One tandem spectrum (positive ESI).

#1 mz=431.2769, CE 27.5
67.055:8[C5H7+] 79.055:4[C6H7+] 81.071:10[C6H9+] 93.071:5[C7H9+] 95.086:9[C7H11+] 107.086:6[C8H11+] 113.000:55 119.086:9[C9H11+] 169.026:51 247.130:90[C13H20NaO3+] 247.156:5 315.193:4[C18H28NaO3+] 387.254:4 431.277:100[C24H40NaO5+ (precursor)]
What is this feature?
Best ion formula, uncertain: C24H40NaO5+.
